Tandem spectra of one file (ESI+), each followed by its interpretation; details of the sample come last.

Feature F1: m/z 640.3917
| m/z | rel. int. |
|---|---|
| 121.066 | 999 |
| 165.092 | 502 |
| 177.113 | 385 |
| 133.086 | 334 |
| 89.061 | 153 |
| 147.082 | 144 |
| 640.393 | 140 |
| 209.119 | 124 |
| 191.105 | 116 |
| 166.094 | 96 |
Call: Likely OCCOCCOCCOCCOCCOCCOCCOCCOCCOCCOCCOCCOc1ccccc1 (C30H54O13, [M+NH4]+). Class: Phenol ethers. tR 4.6 min.
Assigned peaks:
  640.393 C30H58NO13+ precursor
  209.119 C12H17O3+ (*CCOCCOCCOc1ccccc1)
  165.092 C10H13O2+ (*CCOCCOc1ccccc1)
  121.066 C8H9O+ (*CCOc1ccccc1)
  89.061 C4H9O2+ (*CCOCCO)
Structure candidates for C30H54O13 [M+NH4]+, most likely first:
  OCCOCCOCCOCCOCCOCCOCCOCCOCCOCCOCCOCCOc1ccccc1, p=0.73
  other, p=0.27

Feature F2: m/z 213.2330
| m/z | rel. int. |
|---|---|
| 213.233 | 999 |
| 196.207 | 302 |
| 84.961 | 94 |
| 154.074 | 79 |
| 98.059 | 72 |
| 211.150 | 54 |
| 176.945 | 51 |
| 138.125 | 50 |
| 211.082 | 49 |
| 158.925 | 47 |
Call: Ion formula probably C13H29N2+. tR 5.3 min.

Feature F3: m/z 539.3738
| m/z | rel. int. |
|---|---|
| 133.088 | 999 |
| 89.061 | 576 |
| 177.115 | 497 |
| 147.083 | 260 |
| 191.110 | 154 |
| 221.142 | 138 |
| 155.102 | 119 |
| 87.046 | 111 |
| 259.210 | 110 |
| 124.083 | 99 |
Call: By mass alone: 89.061 C4H9O2+. Commonly read as 89.061 (polyethylene glycol unit), though other structures fit. tR 6.2 min.

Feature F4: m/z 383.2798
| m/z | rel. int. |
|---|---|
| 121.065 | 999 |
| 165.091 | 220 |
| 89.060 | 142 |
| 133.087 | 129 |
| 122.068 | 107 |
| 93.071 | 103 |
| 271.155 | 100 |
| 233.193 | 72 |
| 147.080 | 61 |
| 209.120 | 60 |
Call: Tentatively Triton X-45(n=4), CC(C)(C)CC(C)(C)c1ccc(OCCOCCOCCOCCO)cc1 (C22H38O5, [M+H]+). tR 6.9 min.
Assigned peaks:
  271.155 C14H23O5+ (loss of C8H16)
  233.193 C16H25O+ (loss of C6H14O4)
  209.120 C12H17O3+ (loss of C10H22O2)
  165.091 C10H13O2+
  121.065 C8H9O+
  93.071 C7H9+
Structure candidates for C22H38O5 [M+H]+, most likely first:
  Triton X-45(n=4), CC(C)(C)CC(C)(C)c1ccc(OCCOCCOCCOCCO)cc1, p=0.68
  other, p=0.32

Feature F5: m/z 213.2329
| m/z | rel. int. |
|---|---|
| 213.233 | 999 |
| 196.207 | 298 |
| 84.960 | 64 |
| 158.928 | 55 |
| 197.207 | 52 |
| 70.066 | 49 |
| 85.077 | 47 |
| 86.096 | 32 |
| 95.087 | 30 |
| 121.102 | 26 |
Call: Mass differences fit NH3 to 196.207. Formula candidates: C13H29N2+ 0.78. If right, neutral C13H28N2, [M+H]+. Assuming C13H29N2+: main product ions: 196.207 C13H26N+, 86.096 C5H12N+, 85.077 C4H9N2+, 70.066 C4H8N+. tR 5.3 min.

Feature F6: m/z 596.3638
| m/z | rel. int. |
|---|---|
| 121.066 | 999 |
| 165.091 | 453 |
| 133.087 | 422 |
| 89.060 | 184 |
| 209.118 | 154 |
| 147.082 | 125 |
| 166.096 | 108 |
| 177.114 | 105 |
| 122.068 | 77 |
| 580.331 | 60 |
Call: Likely OCCOCCOCCOCCOCCOCCOCCOCCOCCOCCOCCOc1ccccc1 (C28H50O12, [M+NH4]+). Class: Phenol ethers. tR 4.6 min.
Assigned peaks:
  580.331 C27H50NO12+ (loss of CH4)
  209.118 C12H17O3+ (*CCOCCOCCOc1ccccc1)
  165.091 C10H13O2+ (*CCOCCOc1ccccc1)
  121.066 C8H9O+ (*CCOc1ccccc1)
  89.060 C4H9O2+ (*CCOCCO)
Structure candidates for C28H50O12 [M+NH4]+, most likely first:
  OCCOCCOCCOCCOCCOCCOCCOCCOCCOCCOCCOc1ccccc1, p=0.75
  other, p=0.25

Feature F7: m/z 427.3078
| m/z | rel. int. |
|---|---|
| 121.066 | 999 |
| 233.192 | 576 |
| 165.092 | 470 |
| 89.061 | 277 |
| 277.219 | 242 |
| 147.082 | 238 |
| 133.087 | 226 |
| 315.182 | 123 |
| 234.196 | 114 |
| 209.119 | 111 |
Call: Likely CC(C)(C)CC(C)(C)c1ccc(OCCOCCOCCOCCOCCO)cc1 (C24H42O6, [M+H]+). Class: Benzene and substituted derivatives. tR 6.8 min.
Assigned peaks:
  315.182 C16H27O6+ (*c1ccc(OCCOCCOCCOCCOCCO)cc1)
  277.219 C18H29O2+ (*CCOCCOc1ccc(C(C)(C)CC(C)(C)C)cc1)
  233.192 C16H25O+ (*CCOc1ccc(C(C)(C)CC(C)(C)C)cc1)
  209.119 C12H17O3+
  165.092 C10H13O2+
  121.066 C8H9O+
Structure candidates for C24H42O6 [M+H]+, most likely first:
  CC(C)(C)CC(C)(C)c1ccc(OCCOCCOCCOCCOCCO)cc1, p=0.72
  CCCCCC(C)(C)c1ccc(OCCOCCOCCOCCOCCO)cc1, p=0.03
  other, p=0.25

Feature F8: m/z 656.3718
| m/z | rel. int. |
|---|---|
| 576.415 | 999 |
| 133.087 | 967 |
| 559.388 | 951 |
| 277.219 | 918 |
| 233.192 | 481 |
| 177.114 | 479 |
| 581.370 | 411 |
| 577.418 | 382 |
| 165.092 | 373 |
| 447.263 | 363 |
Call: Ion formula probably C30H58NO12S+. tR 6.3 min.
Assigned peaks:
  581.370 C29H57O9S+ (loss of CHNO3)
  576.415 C30H58NO9+ (loss of SO3)
  559.388 C30H55O9+ (loss of H3NO3S)
  447.263 C22H39O9+
  165.092 C10H13O2+

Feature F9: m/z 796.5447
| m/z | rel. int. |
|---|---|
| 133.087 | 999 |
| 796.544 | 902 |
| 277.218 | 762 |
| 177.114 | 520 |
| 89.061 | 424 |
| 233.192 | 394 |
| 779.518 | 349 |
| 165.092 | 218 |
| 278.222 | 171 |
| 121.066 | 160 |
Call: Tentatively Triton X-100.13, CC(C)(C)CC(C)(C)c1ccc(OCCOCCOCCOCCOCCOCCOCCOCCOCCOCCOCCOCCOCCO)cc1 or a related isomer (C40H74O14, [M+NH4]+). tR 6.8 min.
Assigned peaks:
  796.544 C40H78NO14+ precursor
  779.518 C40H75O14+ (loss of NH3)
  277.218 C18H29O2+
  233.192 C16H25O+
  165.092 C10H13O2+
  121.066 C8H9O+
  89.061 C4H9O2+
Structure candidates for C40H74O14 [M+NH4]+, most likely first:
  Triton X-100.13, CC(C)(C)CC(C)(C)c1ccc(OCCOCCOCCOCCOCCOCCOCCOCCOCCOCCOCCOCCOCCO)cc1, p=0.33
  CCCCCCCCc1ccc(OCCOCCOCCOCCOCCOCCOCCOCCOCCOCCOCCOCCOCCO)cc1, p=0.11
  other, p=0.56

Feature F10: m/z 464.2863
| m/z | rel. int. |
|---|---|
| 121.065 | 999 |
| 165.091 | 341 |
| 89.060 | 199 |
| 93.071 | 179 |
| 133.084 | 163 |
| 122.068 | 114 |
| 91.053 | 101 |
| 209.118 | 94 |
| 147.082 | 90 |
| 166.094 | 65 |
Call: Tentatively OCCOCCOCCOCCOCCOCCOCCOCCOc1ccccc1 (C22H38O9, [M+NH4]+). tR 4.4 min.
Assigned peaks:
  209.118 C12H17O3+
  165.091 C10H13O2+
  121.065 C8H9O+
  93.071 C7H9+
  89.060 C4H9O2+
Structure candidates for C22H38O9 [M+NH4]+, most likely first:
  OCCOCCOCCOCCOCCOCCOCCOCCOc1ccccc1, p=0.65
  other, p=0.35

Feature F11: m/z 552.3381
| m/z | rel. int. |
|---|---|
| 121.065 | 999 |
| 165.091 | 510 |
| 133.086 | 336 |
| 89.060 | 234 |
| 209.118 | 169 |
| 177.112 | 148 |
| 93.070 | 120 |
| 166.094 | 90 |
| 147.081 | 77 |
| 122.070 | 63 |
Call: Likely OCCOCCOCCOCCOCCOCCOCCOCCOCCOCCOc1ccccc1 (C26H46O11, [M+NH4]+). Class: Phenol ethers. tR 4.5 min.
Assigned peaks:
  209.118 C12H17O3+ (*CCOCCOCCOc1ccccc1)
  165.091 C10H13O2+ (*CCOCCOc1ccccc1)
  121.065 C8H9O+ (*CCOc1ccccc1)
  93.070 C7H9+
  89.060 C4H9O2+ (*CCOCCO)
Structure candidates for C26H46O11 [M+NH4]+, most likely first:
  OCCOCCOCCOCCOCCOCCOCCOCCOCCOCCOc1ccccc1, p=0.73
  other, p=0.27

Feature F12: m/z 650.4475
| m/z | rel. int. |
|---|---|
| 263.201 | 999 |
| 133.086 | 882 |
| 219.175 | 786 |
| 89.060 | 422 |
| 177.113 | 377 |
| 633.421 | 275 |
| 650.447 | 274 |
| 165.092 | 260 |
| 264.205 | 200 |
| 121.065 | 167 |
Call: Tentatively CCCCCCCCOc1ccc(COCCOCCOCCOCCOCCOCCOCCOCCOCCO)cc1 or a related isomer (C33H60O11, [M+NH4]+). Class: Benzene and substituted derivatives. tR 6.5 min.
Assigned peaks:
  650.447 C33H64NO11+ precursor
  633.421 C33H61O11+ (loss of NH3)
  263.201 C17H27O2+
  219.175 C15H23O+
  165.092 C10H13O2+
  121.065 C8H9O+
  89.060 C4H9O2+

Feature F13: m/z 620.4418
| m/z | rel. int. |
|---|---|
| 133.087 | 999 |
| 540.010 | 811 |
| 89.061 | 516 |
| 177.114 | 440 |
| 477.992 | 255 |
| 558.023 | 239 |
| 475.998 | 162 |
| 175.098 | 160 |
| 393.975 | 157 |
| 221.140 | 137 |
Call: By mass alone: 89.061 C4H9O2+. Commonly read as 89.061 (polyethylene glycol unit), though other structures fit. tR 6.2 min.

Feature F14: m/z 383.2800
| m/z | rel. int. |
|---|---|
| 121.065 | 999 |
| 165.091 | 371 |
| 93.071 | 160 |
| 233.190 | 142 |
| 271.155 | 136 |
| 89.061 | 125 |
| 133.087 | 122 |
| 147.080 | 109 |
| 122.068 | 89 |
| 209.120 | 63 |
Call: Tentatively Triton X-45(n=4), CC(C)(C)CC(C)(C)c1ccc(OCCOCCOCCOCCO)cc1 (C22H38O5, [M+H]+). tR 6.8 min.
Assigned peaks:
  271.155 C14H23O5+ (loss of C8H16)
  233.190 C16H25O+ (loss of C6H14O4)
  165.091 C10H13O2+
  121.065 C8H9O+
  93.071 C7H9+
Structure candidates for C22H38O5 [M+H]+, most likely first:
  Triton X-45(n=4), CC(C)(C)CC(C)(C)c1ccc(OCCOCCOCCOCCO)cc1, p=0.69
  other, p=0.31

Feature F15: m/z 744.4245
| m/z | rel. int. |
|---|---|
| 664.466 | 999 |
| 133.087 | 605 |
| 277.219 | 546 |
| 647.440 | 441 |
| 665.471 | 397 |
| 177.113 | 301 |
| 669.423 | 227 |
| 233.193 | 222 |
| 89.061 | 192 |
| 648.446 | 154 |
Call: Ion formula probably C34H66NO14S+. tR 6.3 min.
Assigned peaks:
  669.423 C33H65O11S+ (loss of CHNO3)
  664.466 C34H66NO11+ (loss of SO3)
  647.440 C34H63O11+ (loss of H3NO3S)
  89.061 C4H9O2+

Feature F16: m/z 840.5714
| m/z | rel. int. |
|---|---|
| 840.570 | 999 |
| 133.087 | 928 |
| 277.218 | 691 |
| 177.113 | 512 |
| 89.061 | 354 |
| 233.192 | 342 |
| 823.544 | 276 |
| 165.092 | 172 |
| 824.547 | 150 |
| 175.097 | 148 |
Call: Ion C42H82NO15+, likely [M+NH4]+ of C42H78O15; structure open. tR 6.8 min.
Assigned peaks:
  840.570 C42H82NO15+ precursor
  823.544 C42H79O15+ (loss of NH3)
  277.218 C18H29O2+
  233.192 C16H25O+
  175.097 C8H15O4+
  165.092 C10H13O2+
  89.061 C4H9O2+
Structure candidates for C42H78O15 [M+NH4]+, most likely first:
  Triton X-100.14, CC(C)(C)CC(C)(C)c1ccc(OCCOCCOCCOCCOCCOCCOCCOCCOCCOCCOCCOCCOCCOCCO)cc1, p=0.30
  CCCCCCCCc1ccc(OCCOCCOCCOCCOCCOCCOCCOCCOCCOCCOCCOCCOCCOCCO)cc1, p=0.15
  other, p=0.55

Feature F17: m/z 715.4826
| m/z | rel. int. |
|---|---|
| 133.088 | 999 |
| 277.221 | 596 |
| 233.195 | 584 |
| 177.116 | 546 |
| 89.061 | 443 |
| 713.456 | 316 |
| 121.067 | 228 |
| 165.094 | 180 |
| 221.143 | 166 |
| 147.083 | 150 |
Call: By mass alone: 89.061 C4H9O2+. Commonly read as 89.061 (polyethylene glycol unit), though other structures fit. tR 6.6 min.

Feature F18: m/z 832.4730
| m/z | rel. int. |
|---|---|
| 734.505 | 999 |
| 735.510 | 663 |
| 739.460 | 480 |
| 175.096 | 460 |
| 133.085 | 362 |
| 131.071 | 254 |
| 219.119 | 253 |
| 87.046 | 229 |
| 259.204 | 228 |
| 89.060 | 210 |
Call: By mass alone: 89.060 C4H9O2+, 87.046 C4H7O2+. Commonly read as 89.060 (polyethylene glycol unit), though other structures fit. tR 5.1 min.

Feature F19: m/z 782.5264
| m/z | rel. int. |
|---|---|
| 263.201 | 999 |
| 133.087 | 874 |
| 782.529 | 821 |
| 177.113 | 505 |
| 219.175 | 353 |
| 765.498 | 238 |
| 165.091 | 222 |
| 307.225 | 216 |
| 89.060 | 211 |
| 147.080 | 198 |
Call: Mass differences fit NH3 to 765.498. By mass alone: 89.060 C4H9O2+. Commonly read as 89.060 (polyethylene glycol unit), though other structures fit. tR 6.5 min.

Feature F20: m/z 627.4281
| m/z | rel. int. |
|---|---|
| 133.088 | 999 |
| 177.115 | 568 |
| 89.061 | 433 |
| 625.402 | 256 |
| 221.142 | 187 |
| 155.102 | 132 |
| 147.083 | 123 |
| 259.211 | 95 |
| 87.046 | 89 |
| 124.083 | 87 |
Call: Ion formula probably C32H59N4O8+. The call may need more than this one scan. tR 6.2 min.
Structure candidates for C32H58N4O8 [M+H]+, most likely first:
  COC(=O)CCCCC(=O)NCCCCCCNC(=O)CCCCC(=O)NCCCCCCNC(=O)CCCCC(=O)OC (in silico), p=0.10
  other, p=0.90

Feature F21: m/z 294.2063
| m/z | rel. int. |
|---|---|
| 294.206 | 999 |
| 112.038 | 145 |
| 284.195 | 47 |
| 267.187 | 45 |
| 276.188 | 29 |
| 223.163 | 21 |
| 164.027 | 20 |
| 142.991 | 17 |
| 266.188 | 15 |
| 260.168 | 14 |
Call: Ion formula probably C15H29NNaO3+. This scan alone may not settle the call. tR 6.4 min.

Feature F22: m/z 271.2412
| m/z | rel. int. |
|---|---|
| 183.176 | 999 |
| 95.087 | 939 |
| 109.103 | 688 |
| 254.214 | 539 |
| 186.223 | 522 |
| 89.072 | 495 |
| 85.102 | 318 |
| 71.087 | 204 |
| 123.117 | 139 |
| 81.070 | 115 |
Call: Ion formula probably C20H31+. Possibly formed in the source. tR 6.0 min.

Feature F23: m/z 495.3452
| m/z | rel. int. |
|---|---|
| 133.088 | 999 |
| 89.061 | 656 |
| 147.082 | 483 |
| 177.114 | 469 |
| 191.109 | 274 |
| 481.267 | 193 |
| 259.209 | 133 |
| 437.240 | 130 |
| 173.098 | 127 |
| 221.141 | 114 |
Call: By mass alone: 89.061 C4H9O2+. Commonly read as 89.061 (polyethylene glycol unit), though other structures fit. tR 6.3 min.

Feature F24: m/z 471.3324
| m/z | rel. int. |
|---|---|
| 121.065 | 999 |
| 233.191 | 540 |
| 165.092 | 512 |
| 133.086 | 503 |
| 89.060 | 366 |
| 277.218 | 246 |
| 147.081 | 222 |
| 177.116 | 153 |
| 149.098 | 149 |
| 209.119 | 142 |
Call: Tentatively CC(C)(C)CC(C)(C)c1ccc(OCCOCCOCCOCCOCCOCCO)cc1 (C26H46O7, [M+H]+). Class: Benzene and substituted derivatives. tR 6.9 min.
Assigned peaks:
  277.218 C18H29O2+ (loss of C8H18O5)
  233.191 C16H25O+
  209.119 C12H17O3+
  165.092 C10H13O2+
  149.098 C10H13O+
  121.065 C8H9O+
Structure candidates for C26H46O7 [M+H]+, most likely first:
  CC(C)(C)CC(C)(C)c1ccc(OCCOCCOCCOCCOCCOCCO)cc1, p=0.63
  other, p=0.37

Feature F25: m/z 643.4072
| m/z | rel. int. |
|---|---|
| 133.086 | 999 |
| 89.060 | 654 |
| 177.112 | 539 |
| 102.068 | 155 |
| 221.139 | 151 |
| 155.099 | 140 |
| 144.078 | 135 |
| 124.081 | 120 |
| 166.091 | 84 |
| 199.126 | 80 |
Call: By mass alone: 89.060 C4H9O2+. Commonly read as 89.060 (polyethylene glycol unit), though other structures fit. tR 4.2 min.

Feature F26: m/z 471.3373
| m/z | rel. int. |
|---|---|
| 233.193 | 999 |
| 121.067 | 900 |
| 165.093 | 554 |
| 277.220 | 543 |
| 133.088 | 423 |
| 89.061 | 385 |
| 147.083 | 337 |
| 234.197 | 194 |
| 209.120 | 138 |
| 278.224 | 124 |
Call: By mass alone: 89.061 C4H9O2+. Commonly read as 89.061 (polyethylene glycol unit), though other structures fit. tR 6.7 min.

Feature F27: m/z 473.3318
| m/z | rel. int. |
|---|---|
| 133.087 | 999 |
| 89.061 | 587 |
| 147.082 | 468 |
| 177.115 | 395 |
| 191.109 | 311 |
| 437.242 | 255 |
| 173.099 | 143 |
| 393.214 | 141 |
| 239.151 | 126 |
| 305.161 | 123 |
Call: No confident match or formula. tR 6.3 min.

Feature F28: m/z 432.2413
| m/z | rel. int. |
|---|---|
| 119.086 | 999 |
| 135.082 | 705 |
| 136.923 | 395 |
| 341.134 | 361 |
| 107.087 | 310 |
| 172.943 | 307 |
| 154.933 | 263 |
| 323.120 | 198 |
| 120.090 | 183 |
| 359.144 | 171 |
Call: Ion formula probably C24H34NO6+. Some main peaks are unassigned, so the spectrum may be mixed. tR 5.8 min.

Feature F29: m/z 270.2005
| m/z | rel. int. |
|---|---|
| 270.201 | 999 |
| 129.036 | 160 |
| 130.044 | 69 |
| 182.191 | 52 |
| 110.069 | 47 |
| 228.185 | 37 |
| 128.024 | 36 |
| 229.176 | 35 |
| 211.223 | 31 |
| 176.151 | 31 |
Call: Formula candidates: C14H28N3S+ 0.18. tR 5.4 min.

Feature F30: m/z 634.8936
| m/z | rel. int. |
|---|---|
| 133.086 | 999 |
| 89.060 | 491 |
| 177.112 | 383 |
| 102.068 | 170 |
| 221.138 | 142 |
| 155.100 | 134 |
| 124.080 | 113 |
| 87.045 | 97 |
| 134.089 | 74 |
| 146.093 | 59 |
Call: By mass alone: 89.060 C4H9O2+, 87.045 C4H7O2+. Commonly read as 89.060 (polyethylene glycol unit), though other structures fit. tR 4.1 min.

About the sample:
Instrument: maXis
Method: C18 RP-UHPLC, Bruker maXis Impact
Run type: blank
Project: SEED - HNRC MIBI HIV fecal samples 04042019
